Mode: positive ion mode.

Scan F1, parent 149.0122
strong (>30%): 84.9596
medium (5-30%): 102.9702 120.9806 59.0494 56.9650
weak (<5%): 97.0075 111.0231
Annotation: Reads as calcium adduct ion (CaC3H9O4+). Elutes at 267 s.

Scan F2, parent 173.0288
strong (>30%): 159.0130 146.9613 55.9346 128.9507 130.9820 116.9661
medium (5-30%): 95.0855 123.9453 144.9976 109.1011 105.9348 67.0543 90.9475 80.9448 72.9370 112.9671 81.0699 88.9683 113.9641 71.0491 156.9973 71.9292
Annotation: Reads as inorganic or metal-containing ion. Elutes at 267 s.

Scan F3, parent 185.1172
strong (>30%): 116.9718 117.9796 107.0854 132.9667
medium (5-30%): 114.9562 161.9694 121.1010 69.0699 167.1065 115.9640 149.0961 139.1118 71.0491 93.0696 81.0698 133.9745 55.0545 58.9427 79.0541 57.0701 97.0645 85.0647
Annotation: Ion C10H17O3+, likely [M+H]+ of C10H16O3; structure open. Some main peaks are unassigned, so the spectrum may be mixed. Elutes at 268 s.

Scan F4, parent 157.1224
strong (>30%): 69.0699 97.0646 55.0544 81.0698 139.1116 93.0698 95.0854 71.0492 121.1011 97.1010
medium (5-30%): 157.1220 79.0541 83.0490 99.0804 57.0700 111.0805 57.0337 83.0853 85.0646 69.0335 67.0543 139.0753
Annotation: Losses from the precursor: H2O to 139.1116, 2 H2O to 121.1011, C2H6O to 111.0805, C2H4O2 to 97.1010. By mass alone: 139.1116 C9H15O+, 111.0805 C7H11O+, 99.0804 C6H11O+, 97.1010 C7H13+, 97.0646 C6H9O+, 95.0854 C7H11+, 85.0646 C5H9O+, 83.0853 C6H11+, 83.0490 C5H7O+, 81.0698 C6H9+, 71.0492 C4H7O+, 69.0699 C5H9+, 69.0335 C4H5O+, 67.0543 C5H7+, 57.0700 C4H9+, 57.0337 C3H5O+, 55.0544 C4H7+. No formula scored well. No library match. Elutes at 268 s.

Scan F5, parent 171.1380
strong (>30%): 72.0444 69.0699 [C5H9+] 89.0709 83.0854 [C6H11+ loss of C4H8O2] 55.0545 [C4H7+] 111.0804 [C7H11O+ loss of C3H8O] 107.0854 [C8H11+ loss of C2H8O2] 71.0491 [C4H7O+] 93.0698 [C7H9+ loss of C3H10O2] 95.0854 [C7H11+ loss of C3H8O2] 125.0961 [C8H13O+ loss of C2H6O] 97.0647 [C6H9O+ loss of C4H10O] 81.0697 [C6H9+ loss of C4H10O2] 153.1272 [C10H17O+ loss of H2O] 57.0337 [C3H5O+] 79.0541 [C6H7+ loss of C4H12O2]
medium (5-30%): 67.0541 [C5H7+] 153.0910 83.0490 [C5H7O+ loss of C5H12O] 157.0173 57.0701 [C4H9+] 135.1165 [C10H15+ loss of 2 H2O]
Annotation: The ion is C10H19O2+. Elutes at 268 s.

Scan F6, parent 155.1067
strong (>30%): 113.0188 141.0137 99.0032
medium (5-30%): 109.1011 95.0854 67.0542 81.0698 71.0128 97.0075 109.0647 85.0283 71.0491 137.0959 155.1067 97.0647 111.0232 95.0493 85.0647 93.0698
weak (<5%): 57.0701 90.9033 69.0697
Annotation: Ion C9H15O2+, likely [M+H]+ of C9H14O2; structure open. Some main peaks are unassigned, so the spectrum may be mixed. Elutes at 268 s.

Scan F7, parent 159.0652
strong (>30%): 57.0337 [C3H5O+] 95.0854 159.0654 [C7H11O4+ (precursor)] 81.0697 [C6H9+ loss of CH2O4]
medium (5-30%): 71.0493 [C4H7O+ loss of C3H4O3] 130.9820 99.0803 141.0911 144.9973 117.0546 [C5H9O3+ loss of C2H2O] 55.9346 113.0595 [C6H9O2+ loss of CH2O2] 61.0285 [C2H5O2+ loss of C5H6O2] 67.0543 [C5H7+ loss of C2H4O4] 57.0701 [C4H9+] 116.9662 113.0958 99.0437 [C5H7O2+ loss of C2H4O2] 69.0699 [C5H9+ loss of C2H2O4] 112.9666 123.0802 72.9371
Annotation: Ion C7H11O4+, likely [M+H]+ of C7H10O4; structure open. Elutes at 269 s.

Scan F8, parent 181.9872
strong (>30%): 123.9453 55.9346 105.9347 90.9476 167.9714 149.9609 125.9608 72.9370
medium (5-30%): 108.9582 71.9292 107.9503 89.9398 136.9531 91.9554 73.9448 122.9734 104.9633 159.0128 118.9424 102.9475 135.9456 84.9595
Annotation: Reads as inorganic or metal-containing ion. Elutes at 269 s.

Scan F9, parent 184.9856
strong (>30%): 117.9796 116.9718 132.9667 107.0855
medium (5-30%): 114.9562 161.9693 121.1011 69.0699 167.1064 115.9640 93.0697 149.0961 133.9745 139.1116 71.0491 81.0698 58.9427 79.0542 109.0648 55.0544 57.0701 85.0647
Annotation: Reads as inorganic or metal-containing ion. A better scan would help confirm this. Elutes at 269 s.

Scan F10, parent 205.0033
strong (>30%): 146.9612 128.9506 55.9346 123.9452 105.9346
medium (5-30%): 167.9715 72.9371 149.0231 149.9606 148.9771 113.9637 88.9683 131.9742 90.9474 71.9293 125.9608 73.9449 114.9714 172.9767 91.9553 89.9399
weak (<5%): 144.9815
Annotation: Reads as inorganic or metal-containing ion. Elutes at 269 s.

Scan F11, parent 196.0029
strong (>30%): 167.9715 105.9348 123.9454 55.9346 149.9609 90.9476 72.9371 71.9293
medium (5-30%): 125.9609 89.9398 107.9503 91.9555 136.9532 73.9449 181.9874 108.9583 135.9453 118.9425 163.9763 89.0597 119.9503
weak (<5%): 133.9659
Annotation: Reads as inorganic or metal-containing ion. Elutes at 269 s.

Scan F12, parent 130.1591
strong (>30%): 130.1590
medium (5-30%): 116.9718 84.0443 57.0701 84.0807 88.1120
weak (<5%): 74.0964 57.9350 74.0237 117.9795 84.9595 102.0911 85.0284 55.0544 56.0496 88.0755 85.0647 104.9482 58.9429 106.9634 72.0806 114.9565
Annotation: The ion is C8H20N+. Elutes at 269 s.

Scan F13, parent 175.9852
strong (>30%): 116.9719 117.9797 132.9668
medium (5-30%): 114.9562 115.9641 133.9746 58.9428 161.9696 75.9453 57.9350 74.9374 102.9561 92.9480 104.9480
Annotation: Reads as inorganic or metal-containing ion. Elutes at 270 s.

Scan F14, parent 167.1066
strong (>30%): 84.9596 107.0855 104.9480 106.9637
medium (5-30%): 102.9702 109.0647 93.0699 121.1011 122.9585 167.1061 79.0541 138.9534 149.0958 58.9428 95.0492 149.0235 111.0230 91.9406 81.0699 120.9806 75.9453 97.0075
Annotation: The ion is C10H15O2+. A better scan would help confirm this. Some main peaks are unassigned, so the spectrum may be mixed. Elutes at 270 s.

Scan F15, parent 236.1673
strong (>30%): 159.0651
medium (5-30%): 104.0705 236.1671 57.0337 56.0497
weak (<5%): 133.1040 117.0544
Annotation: By mass alone: 104.0705 C4H10NO2+. No formula scored well. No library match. Elutes at 270 s.

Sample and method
Mass spectrometer: Q Exactive
Sample: run type: blank
Project: BAAT knockout mouse metabolome
Repository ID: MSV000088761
